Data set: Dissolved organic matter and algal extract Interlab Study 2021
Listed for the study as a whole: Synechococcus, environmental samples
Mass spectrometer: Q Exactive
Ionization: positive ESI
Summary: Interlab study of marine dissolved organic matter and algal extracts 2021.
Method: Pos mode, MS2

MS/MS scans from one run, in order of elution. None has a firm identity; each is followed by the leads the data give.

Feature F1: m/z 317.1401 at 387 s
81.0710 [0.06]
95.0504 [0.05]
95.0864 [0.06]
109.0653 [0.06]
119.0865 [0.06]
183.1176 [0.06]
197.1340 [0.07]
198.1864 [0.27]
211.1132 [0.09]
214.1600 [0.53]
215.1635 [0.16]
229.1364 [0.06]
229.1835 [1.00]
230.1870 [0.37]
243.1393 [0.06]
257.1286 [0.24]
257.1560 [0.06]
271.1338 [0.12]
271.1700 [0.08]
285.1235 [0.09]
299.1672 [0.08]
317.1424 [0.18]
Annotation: Best ion formula, uncertain: C18H21O5+.

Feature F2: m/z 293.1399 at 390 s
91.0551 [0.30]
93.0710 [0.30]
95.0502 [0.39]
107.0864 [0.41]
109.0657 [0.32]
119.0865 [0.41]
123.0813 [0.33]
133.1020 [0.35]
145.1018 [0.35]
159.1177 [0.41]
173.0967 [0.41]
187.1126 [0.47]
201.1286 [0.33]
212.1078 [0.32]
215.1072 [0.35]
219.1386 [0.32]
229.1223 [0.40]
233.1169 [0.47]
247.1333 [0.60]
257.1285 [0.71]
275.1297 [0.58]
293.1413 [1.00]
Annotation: Ion C16H21O5+, likely [M+H]+ of C16H20O5; structure open.
Peaks:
91.0551 = C7H7+
93.0710 = C7H9+
95.0502 = C6H7O+
107.0864 = C8H11+
109.0657 = C7H9O+
119.0865 = C9H11+
145.1018 = C11H13+
159.1177 = C12H15+
173.0967 = C12H13O+
187.1126 = C13H15O+
201.1286 = C14H17O+ (loss of C2H4O4)
215.1072 = C14H15O2+ (loss of C2H6O3)
219.1386 = C14H19O2+ (loss of C2H2O3)
247.1333 = C15H19O3+ (loss of CH2O2)
275.1297 = C16H19O4+ (loss of H2O)
293.1413 = precursor

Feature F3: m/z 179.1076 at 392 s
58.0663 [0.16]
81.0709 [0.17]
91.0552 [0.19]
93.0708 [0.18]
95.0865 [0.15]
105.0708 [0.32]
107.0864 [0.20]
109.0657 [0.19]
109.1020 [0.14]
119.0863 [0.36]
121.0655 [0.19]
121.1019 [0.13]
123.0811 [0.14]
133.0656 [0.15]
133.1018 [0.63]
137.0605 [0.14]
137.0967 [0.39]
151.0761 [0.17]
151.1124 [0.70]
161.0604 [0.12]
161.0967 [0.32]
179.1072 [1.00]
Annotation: Neutral losses: H2O to 161.0967, CO to 151.1124, C2H2O to 137.0967, C2H4O2 to 119.0863. By mass alone: 121.0655 C8H9O+, 119.0863 C9H11+, 109.1020 C8H13+, 109.0657 C7H9O+, 107.0864 C8H11+, 105.0708 C8H9+, 95.0865 C7H11+, 93.0708 C7H9+, 91.0552 C7H7+, 81.0709 C6H9+, 58.0663 C3H8N+. Commonly read as 91.0552 (benzyl or tropylium), though other structures fit.

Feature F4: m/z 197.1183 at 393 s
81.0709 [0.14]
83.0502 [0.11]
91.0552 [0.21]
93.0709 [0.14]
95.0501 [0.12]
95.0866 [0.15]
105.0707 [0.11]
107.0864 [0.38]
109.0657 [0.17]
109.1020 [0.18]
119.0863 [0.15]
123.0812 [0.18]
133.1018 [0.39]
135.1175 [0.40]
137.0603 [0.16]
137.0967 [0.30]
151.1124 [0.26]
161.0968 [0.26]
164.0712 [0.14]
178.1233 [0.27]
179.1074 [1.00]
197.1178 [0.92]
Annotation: Likely Loliolide, CC1(C)CC(O)CC2(C)OC(=O)C=C12 (C11H16O3, [M+H]+). Class: Benzofurans.
Peaks:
81.0709 = C6H9+
83.0502 = C5H7O+
91.0552 = C7H7+
93.0709 = C7H9+
95.0501 = C6H7O+
95.0866 = C7H11+
105.0707 = C8H9+ (loss of C3H8O3)
107.0864 = C8H11+ (loss of C3H6O3)
109.0657 = C7H9O+ (loss of C4H8O2)
109.1020 = C8H13+ (loss of C3H4O3)
119.0863 = C9H11+ (loss of C2H6O3)
135.1175 = C10H15+ (loss of CH2O3)
137.0603 = C8H9O2+ (loss of C3H8O)
137.0967 = C9H13O+ (loss of C2H4O2)
151.1124 = C10H15O+ (loss of CH2O2)
161.0968 = C11H13O+ (loss of 2 H2O)
179.1074 = C11H15O2+ (loss of H2O)
197.1178 = precursor
Chance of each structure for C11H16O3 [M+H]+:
Loliolide, CC1(C)CC(O)CC2(C)OC(=O)C=C12 (0.81)
none of these (0.19)

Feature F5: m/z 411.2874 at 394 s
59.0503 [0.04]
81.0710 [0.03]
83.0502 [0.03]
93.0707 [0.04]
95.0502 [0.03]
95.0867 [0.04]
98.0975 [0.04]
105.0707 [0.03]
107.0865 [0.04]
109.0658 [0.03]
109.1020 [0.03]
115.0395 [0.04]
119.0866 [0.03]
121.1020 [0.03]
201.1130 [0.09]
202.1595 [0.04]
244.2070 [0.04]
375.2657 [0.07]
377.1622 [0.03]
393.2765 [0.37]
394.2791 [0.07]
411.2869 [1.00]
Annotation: Best ion formula, uncertain: C22H39N2O5+. A better scan would help confirm this.
Peaks:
59.0503 = C3H7O+
81.0710 = C6H9+
83.0502 = C5H7O+
93.0707 = C7H9+
95.0502 = C6H7O+
95.0867 = C7H11+
98.0975 = C6H12N+
105.0707 = C8H9+
107.0865 = C8H11+
109.0658 = C7H9O+
109.1020 = C8H13+
115.0395 = C5H7O3+
119.0866 = C9H11+
201.1130 = C10H17O4+
202.1595 = C14H20N+
244.2070 = C17H26N+
375.2657 = C22H35N2O3+ (loss of 2 H2O)
393.2765 = C22H37N2O4+ (loss of H2O)
411.2869 = precursor

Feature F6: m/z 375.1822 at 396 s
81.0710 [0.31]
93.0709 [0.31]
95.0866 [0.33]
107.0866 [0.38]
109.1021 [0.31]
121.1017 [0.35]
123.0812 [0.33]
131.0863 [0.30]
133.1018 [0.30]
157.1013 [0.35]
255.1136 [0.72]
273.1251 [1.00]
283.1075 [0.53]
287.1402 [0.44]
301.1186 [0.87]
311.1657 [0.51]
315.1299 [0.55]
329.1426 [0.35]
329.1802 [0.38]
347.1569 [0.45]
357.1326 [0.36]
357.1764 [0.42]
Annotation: Ion C21H27O6+, likely [M+H]+ of C21H26O6; structure open.
Peaks:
81.0710 = C6H9+
93.0709 = C7H9+
95.0866 = C7H11+
107.0866 = C8H11+
109.1021 = C8H13+
131.0863 = C10H11+
157.1013 = C12H13+
311.1657 = C20H23O3+ (loss of CH2O2 + H2O)

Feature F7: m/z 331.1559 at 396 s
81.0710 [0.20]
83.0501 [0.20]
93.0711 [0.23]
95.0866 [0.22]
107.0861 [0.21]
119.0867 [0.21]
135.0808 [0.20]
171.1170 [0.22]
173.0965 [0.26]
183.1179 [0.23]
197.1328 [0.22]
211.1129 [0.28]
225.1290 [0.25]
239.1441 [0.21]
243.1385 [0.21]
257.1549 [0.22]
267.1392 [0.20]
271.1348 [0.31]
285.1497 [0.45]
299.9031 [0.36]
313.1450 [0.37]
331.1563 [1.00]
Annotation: Ion C19H23O5+, likely [M+H]+ of C19H22O5; structure open.
Peaks:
81.0710 = C6H9+
83.0501 = C5H7O+
93.0711 = C7H9+
95.0866 = C7H11+
107.0861 = C8H11+
119.0867 = C9H11+
171.1170 = C13H15+
173.0965 = C12H13O+
183.1179 = C14H15+
197.1328 = C15H17+
211.1129 = C15H15O+
225.1290 = C16H17O+
239.1441 = C17H19O+ (loss of C2H4O4)
243.1385 = C16H19O2+ (loss of C3H4O3)
257.1549 = C17H21O2+ (loss of C2H2O3)
267.1392 = C18H19O2+ (loss of CH2O2 + H2O)
271.1348 = C17H19O3+ (loss of C2H4O2)
285.1497 = C18H21O3+ (loss of CH2O2)
313.1450 = C19H21O4+ (loss of H2O)
331.1563 = precursor

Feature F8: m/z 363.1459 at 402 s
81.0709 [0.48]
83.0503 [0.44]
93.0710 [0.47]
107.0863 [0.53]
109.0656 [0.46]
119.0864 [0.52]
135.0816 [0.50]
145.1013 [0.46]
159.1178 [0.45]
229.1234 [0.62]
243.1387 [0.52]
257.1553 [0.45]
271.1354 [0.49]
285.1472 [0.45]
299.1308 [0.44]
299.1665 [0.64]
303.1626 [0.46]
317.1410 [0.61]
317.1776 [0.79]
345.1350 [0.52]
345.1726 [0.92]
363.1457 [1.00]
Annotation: Ion C19H23O7+, likely [M+H]+ of C19H22O7; structure open.
Peaks:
81.0709 = C6H9+
83.0503 = C5H7O+
93.0710 = C7H9+
107.0863 = C8H11+
109.0656 = C7H9O+
119.0864 = C9H11+
145.1013 = C11H13+
159.1178 = C12H15+
229.1234 = C15H17O2+
243.1387 = C16H19O2+
257.1553 = C17H21O2+
271.1354 = C17H19O3+ (loss of C2H4O4)
299.1308 = C18H19O4+ (loss of CH2O2 + H2O)
317.1410 = C18H21O5+ (loss of CH2O2)
345.1350 = C19H21O6+ (loss of H2O)
363.1457 = precursor
Chance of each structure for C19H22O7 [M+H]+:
Nagilactone C, CC(C)c1oc(=O)cc2c1C(O)C1OC(=O)C3(C)C(O)C4OC4C2(C)C13 (0.14)
CC1C(=O)OC2CC34C5OC(=O)C3(OC3OC(=O)C(C)C34C(C)C5C)C21 (0.04)
none of these (0.82)
